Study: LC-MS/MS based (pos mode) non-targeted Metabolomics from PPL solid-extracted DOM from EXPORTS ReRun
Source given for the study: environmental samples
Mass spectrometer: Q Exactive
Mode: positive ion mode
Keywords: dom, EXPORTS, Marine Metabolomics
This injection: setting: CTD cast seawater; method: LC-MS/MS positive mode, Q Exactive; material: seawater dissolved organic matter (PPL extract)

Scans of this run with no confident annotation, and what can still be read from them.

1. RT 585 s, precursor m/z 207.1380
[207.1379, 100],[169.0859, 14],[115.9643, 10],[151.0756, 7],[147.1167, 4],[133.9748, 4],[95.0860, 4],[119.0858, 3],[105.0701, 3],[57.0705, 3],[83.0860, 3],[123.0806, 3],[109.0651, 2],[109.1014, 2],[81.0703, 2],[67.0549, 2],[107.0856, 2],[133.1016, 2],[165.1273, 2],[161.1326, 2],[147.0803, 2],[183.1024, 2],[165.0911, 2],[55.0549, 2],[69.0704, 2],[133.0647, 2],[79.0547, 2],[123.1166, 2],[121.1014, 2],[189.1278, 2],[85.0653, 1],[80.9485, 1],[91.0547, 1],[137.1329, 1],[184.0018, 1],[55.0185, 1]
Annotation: Composition C13H19O2+; not identified further. Estimated probability 0.97.
Annotated peaks: 207.1379: precursor | 189.1278: C13H17O+ | 165.1273: C11H17O+ | 165.0911: C10H13O2+ | 161.1326: C12H17+ | 151.0756: C9H11O2+ | 147.1167: C11H15+ | 147.0803: C10H11O+ | 137.1329: C10H17+ | 133.1016: C10H13+ | 133.0647: C9H9O+ | 123.1166: C9H15+ | 123.0806: C8H11O+ | 121.1014: C9H13+ | 119.0858: C9H11+ | 109.1014: C8H13+ | 109.0651: C7H9O+ | 107.0856: C8H11+ | 105.0701: C8H9+ | 95.0860: C7H11+ | 91.0547: C7H7+ | 85.0653: C5H9O+ | 83.0860: C6H11+ | 81.0703: C6H9+ | 79.0547: C6H7+ | 69.0704: C5H9+ | 67.0549: C5H7+ | 57.0705: C4H9+ | 55.0549: C4H7+ | 55.0185: C3H3O+

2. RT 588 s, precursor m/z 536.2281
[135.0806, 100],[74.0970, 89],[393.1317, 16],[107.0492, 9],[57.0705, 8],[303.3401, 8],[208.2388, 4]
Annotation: Low-mass fragments fit 135.0806 C9H11O+, 107.0492 C7H7O+, 74.0970 C4H12N+, 57.0705 C4H9+.

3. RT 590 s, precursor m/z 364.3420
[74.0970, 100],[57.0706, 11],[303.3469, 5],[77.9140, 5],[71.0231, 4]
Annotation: Tentative composition C20H46NO4+. Estimated probability 0.57.
Annotated peaks: 74.0970: C4H12N+ | 57.0706: C4H9+

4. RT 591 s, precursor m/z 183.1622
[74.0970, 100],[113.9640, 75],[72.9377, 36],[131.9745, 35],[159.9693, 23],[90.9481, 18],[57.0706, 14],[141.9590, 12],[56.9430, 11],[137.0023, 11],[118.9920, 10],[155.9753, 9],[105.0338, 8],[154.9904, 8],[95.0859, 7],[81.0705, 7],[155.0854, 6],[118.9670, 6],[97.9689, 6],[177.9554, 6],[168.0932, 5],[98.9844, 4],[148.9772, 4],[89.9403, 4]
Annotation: Low-mass fragments fit 74.0970 C4H12N+.

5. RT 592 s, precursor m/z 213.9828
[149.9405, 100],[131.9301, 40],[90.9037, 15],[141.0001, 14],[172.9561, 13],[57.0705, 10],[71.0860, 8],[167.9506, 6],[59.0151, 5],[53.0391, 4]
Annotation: Reads as inorganic or metal-containing ion. Estimated probability 0.80.

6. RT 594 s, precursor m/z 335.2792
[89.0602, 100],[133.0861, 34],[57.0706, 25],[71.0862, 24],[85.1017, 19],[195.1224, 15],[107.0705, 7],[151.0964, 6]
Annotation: Tentatively 2-[2-[2-(2-decoxyethoxy)ethoxy]ethoxy]ethanol, CCCCCCCCCCOCCOCCOCCOCCO or a related isomer (C18H38O5, [M+H]+). Likely class: Organooxygen compounds. Estimated probability 0.69.
Structure candidates for C18H38O5 [M+H]+, most likely first: 2-[2-[2-(2-decoxyethoxy)ethoxy]ethoxy]ethanol, CCCCCCCCCCOCCOCCOCCOCCO 69% | none of these 31%
Annotated peaks: 195.1224: C8H19O5+ | 151.0964: C6H15O4+ | 107.0705: C4H11O3+ | 85.1017: C6H13+ | 71.0862: C5H11+ | 57.0706: C4H9+

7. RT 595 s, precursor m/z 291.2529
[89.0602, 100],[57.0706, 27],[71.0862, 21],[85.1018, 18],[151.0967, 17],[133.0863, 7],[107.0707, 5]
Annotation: Tentatively 2-[2-(2-decoxyethoxy)ethoxy]ethanol, CCCCCCCCCCOCCOCCOCCO or a related isomer (C16H34O4, [M+H]+). Likely class: Organooxygen compounds. Estimated probability 0.68.
Structure candidates for C16H34O4 [M+H]+, most likely first: 2-[2-(2-decoxyethoxy)ethoxy]ethanol, CCCCCCCCCCOCCOCCOCCO 68% | 2-[2-(2-decan-2-yloxyethoxy)ethoxy]ethanol, CCCCCCCCC(C)OCCOCCOCCO 7% | none of these 25%
Annotated peaks: 151.0967: C6H15O4+ | 107.0707: C4H11O3+ | 85.1018: C6H13+ | 71.0862: C5H11+ | 57.0706: C4H9+

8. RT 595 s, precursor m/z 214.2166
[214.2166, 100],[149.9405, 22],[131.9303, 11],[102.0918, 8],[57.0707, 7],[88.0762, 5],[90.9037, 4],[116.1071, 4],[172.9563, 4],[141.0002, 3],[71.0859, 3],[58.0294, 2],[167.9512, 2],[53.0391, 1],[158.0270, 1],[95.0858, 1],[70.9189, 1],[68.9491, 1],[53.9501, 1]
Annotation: C13H28NO+; most likely C13H27NO as [M+H]+. No structure assigned.
